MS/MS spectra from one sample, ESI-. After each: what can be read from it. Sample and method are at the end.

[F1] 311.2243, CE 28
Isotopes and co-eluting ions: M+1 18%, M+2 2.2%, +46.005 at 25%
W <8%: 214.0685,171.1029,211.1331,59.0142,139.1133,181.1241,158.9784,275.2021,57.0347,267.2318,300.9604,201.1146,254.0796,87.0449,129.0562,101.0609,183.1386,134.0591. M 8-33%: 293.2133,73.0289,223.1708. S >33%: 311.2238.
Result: Ion C18H31O4-, likely [M-H]- of C18H32O4; structure open. Observed at 129 s.
Annotated peaks: m/z 57.0347 C3H5O- | m/z 59.0142 C2H3O2- | m/z 73.0289 C3H5O2- | m/z 87.0449 C4H7O2- | m/z 101.0609 C5H9O2- | m/z 129.0562 C6H9O3- | m/z 139.1133 C9H15O- | m/z 171.1029 C9H15O3- | m/z 181.1241 C11H17O2- | m/z 183.1386 C11H19O2- | m/z 223.1708 C14H23O2- | m/z 275.2021 C18H27O2- | m/z 293.2133 C18H29O3- | m/z 311.2238 C18H31O4- precursor

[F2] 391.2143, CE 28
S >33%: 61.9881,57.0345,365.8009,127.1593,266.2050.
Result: Best ion formula, uncertain: C22H31O6-. A better scan would help confirm this. The spectrum may be mixed. Observed at 130 s.

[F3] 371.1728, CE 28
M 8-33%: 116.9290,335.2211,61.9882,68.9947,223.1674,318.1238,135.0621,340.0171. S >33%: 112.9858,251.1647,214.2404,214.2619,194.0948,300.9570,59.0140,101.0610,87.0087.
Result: By mass alone: 101.0610 C5H9O2-, 87.0087 C3H3O3-, 59.0140 C2H3O2-. The spectrum may be mixed. Observed at 130 s.

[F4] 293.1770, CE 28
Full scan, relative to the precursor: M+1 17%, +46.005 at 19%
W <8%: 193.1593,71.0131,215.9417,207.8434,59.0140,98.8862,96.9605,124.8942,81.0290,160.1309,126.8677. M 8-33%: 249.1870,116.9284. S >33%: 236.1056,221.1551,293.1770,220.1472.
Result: Neutral losses: CO2 to 249.1870. Candidate ion formulas, none certain: C17H25O4- 0.75. Under C17H25O4-: peaks explained: 249.1870 C16H25O2-, 221.1551 C14H21O2-, 193.1593 C13H21O-, 71.0131 C3H3O2-. Observed at 131 s.

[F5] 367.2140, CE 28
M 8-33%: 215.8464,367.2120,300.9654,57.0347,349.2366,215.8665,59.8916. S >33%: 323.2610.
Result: Best ion formula, uncertain: C20H31O6-. A better scan would help confirm this. The spectrum may be mixed. Observed at 131 s.

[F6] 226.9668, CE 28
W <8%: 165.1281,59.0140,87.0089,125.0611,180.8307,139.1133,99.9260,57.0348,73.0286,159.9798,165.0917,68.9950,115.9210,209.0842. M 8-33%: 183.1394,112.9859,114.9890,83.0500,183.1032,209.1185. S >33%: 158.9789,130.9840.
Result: Unknown. The spectrum may be mixed. Observed at 132 s.

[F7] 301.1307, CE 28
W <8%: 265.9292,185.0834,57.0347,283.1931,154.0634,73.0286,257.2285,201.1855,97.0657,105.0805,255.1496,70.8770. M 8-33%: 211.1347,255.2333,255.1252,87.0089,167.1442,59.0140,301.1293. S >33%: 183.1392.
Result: Best ion formula, uncertain: C14H21O7-. The spectrum may be mixed. Observed at 132 s.
Annotated peaks: m/z 57.0347 C3H5O- | m/z 59.0140 C2H3O2- | m/z 87.0089 C3H3O3- | m/z 97.0657 C6H9O- | m/z 167.1442 C11H19O- | m/z 183.1392 C11H19O2- | m/z 211.1347 C12H19O3- | m/z 255.1252 C13H19O5- | m/z 301.1293 C14H21O7- precursor

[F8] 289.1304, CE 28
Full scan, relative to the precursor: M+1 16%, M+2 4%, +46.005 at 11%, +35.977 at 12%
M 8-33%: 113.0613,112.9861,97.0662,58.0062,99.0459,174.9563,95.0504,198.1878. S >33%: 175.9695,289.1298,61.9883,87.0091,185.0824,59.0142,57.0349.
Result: Best ion formula, uncertain: C13H21O7-. A better scan would help confirm this. Observed at 133 s.
Annotated peaks: m/z 57.0349 C3H5O- | m/z 59.0142 C2H3O2- | m/z 87.0091 C3H3O3- | m/z 95.0504 C6H7O- | m/z 97.0662 C6H9O- | m/z 99.0459 C5H7O2- | m/z 113.0613 C6H9O2- | m/z 185.0824 C9H13O4- | m/z 289.1298 C13H21O7- precursor

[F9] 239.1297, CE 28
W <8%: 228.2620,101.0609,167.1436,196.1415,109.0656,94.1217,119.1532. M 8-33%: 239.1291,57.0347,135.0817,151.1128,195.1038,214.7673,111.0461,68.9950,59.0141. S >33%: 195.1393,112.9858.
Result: Best ion formula, uncertain: C13H19O4-. The spectrum may be mixed. Observed at 133 s.
Annotated peaks: m/z 57.0347 C3H5O- | m/z 59.0141 C2H3O2- | m/z 101.0609 C5H9O2- | m/z 109.0656 C7H9O- | m/z 111.0461 C6H7O2- | m/z 135.0817 C9H11O- | m/z 151.1128 C10H15O- | m/z 167.1436 C11H19O- | m/z 195.1038 C11H15O3- | m/z 195.1393 C12H19O2- | m/z 239.1291 C13H19O4- precursor

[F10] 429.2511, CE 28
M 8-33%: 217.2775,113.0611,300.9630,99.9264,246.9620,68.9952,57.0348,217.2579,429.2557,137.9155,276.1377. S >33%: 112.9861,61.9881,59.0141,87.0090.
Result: By mass alone: 113.0611 C6H9O2-, 87.0090 C3H3O3-, 59.0141 C2H3O2-, 57.0348 C3H5O-. The spectrum may be mixed. Observed at 133 s.

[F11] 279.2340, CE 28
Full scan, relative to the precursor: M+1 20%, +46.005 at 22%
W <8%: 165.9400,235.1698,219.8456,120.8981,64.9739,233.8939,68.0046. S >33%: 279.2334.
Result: Best ion formula, uncertain: C18H31O2-. A better scan would help confirm this. Observed at 133 s.

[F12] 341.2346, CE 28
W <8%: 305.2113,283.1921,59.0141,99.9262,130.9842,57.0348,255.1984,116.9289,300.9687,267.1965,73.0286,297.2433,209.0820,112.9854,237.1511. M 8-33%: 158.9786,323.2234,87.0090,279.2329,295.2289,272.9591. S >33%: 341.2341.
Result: Best ion formula, uncertain: C19H33O5-. The spectrum may be mixed. Observed at 134 s.
Annotated peaks: m/z 57.0348 C3H5O- | m/z 59.0141 C2H3O2- | m/z 73.0286 C3H5O2- | m/z 87.0090 C3H3O3- | m/z 267.1965 C16H27O3- | m/z 279.2329 C18H31O2- | m/z 283.1921 C16H27O4- | m/z 295.2289 C18H31O3- | m/z 297.2433 C18H33O3- | m/z 305.2113 C19H29O3- | m/z 323.2234 C19H31O4- | m/z 341.2341 C19H33O5- precursor

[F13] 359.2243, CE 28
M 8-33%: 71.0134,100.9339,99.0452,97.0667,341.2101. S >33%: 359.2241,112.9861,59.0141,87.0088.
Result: Best ion formula, uncertain: C22H31O4-. A better scan would help confirm this. The spectrum may be mixed. Observed at 134 s.
Annotated peaks: m/z 59.0141 C2H3O2- | m/z 71.0134 C3H3O2- | m/z 87.0088 C3H3O3- | m/z 97.0667 C6H9O- | m/z 99.0452 C5H7O2- | m/z 359.2241 C22H31O4- precursor

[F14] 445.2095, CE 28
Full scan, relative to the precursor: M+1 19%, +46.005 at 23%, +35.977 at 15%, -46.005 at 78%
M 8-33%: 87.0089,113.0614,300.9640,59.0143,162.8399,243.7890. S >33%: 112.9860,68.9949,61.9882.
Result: By mass alone: 113.0614 C6H9O2-, 87.0089 C3H3O3-, 59.0143 C2H3O2-. Observed at 135 s.

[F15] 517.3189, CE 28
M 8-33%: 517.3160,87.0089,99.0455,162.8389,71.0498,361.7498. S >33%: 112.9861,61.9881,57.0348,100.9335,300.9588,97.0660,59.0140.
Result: Best ion formula, uncertain: C30H45O7-. Some main peaks are unassigned, so the spectrum may be mixed. The spectrum may be mixed. Observed at 135 s.

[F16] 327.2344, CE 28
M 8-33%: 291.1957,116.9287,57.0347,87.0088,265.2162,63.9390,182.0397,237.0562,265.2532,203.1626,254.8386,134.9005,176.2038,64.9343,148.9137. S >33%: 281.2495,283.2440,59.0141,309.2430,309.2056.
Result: Best ion formula, uncertain: C22H31O2-. The spectrum may be mixed. Observed at 135 s.

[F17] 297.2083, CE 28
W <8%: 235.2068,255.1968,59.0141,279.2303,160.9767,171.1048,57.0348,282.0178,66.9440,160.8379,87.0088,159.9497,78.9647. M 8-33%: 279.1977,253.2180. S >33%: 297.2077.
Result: Ion C17H29O4-, likely [M-H]- of C17H30O4; structure open. The spectrum may be mixed. Observed at 136 s.
Annotated peaks: m/z 57.0348 C3H5O- | m/z 59.0141 C2H3O2- | m/z 87.0088 C3H3O3- | m/z 235.2068 C16H27O- | m/z 253.2180 C16H29O2- | m/z 255.1968 C15H27O3- | m/z 279.1977 C17H27O3- | m/z 297.2077 C17H29O4- precursor

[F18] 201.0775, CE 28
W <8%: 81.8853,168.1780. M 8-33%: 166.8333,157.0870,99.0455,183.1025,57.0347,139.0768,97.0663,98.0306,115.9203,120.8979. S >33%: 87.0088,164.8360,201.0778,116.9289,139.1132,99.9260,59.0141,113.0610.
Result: By mass alone: 157.0870 C8H13O3-, 113.0610 C6H9O2-, 99.0455 C5H7O2-, 97.0663 C6H9O-, 87.0088 C3H3O3-, 59.0141 C2H3O2-, 57.0347 C3H5O-. The spectrum may be mixed. Observed at 137 s.

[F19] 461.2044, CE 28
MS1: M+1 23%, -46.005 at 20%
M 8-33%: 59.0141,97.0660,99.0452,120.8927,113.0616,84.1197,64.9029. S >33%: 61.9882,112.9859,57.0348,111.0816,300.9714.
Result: By mass alone: 113.0616 C6H9O2-, 111.0816 C7H11O-, 99.0452 C5H7O2-, 97.0660 C6H9O-, 59.0141 C2H3O2-, 57.0348 C3H5O-. Observed at 137 s.

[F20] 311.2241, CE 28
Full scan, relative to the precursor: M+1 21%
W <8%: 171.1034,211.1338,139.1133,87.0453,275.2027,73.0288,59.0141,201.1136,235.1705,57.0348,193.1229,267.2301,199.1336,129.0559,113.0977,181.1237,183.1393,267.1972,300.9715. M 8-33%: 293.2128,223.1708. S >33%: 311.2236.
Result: Ion C18H31O4-, likely [M-H]- of C18H32O4; structure open. Observed at 138 s.
Annotated peaks: m/z 57.0348 C3H5O- | m/z 59.0141 C2H3O2- | m/z 73.0288 C3H5O2- | m/z 87.0453 C4H7O2- | m/z 113.0977 C7H13O- | m/z 129.0559 C6H9O3- | m/z 139.1133 C9H15O- | m/z 171.1034 C9H15O3- | m/z 181.1237 C11H17O2- | m/z 183.1393 C11H19O2- | m/z 193.1229 C12H17O2- | m/z 199.1336 C11H19O3- | m/z 201.1136 C10H17O4- | m/z 211.1338 C12H19O3- | m/z 223.1708 C14H23O2- | m/z 235.1705 C15H23O2- | m/z 267.1972 C16H27O3- | m/z 275.2027 C18H27O2- | m/z 293.2128 C18H29O3- | m/z 311.2236 C18H31O4- precursor

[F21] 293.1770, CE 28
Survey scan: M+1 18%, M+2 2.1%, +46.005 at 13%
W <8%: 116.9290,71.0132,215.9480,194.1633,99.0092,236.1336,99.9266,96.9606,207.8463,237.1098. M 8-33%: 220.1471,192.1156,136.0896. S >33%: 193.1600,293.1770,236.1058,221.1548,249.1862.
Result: Neutral losses: CO2 to 249.1862. Candidate ion formulas, none certain: C17H25O4- 0.67. Under C17H25O4-: assigned ions: 249.1862 C16H25O2-, 221.1548 C14H21O2-, 193.1600 C13H21O-, 71.0132 C3H3O2-. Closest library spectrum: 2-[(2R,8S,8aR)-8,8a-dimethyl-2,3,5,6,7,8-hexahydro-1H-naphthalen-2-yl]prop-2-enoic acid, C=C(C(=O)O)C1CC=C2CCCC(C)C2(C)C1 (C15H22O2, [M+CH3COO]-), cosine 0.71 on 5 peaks; too weak to name it. Observed at 140 s.

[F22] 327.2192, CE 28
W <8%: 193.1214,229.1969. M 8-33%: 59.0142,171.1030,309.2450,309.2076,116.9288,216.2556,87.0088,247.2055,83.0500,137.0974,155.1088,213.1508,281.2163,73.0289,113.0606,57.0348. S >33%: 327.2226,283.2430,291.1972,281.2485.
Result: Neutral losses: H2O to 309.2076, 2 H2O to 291.1972. By mass alone: 171.1030 C9H15O3-, 137.0974 C9H13O-, 87.0088 C3H3O3-, 73.0289 C3H5O2-, 59.0142 C2H3O2-, 57.0348 C3H5O-. The spectrum may be mixed. Observed at 140 s.

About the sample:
Organism or sample type: Mus musculus
Instrument: Thermo Q Exactive HF hybrid Orbitrap
Study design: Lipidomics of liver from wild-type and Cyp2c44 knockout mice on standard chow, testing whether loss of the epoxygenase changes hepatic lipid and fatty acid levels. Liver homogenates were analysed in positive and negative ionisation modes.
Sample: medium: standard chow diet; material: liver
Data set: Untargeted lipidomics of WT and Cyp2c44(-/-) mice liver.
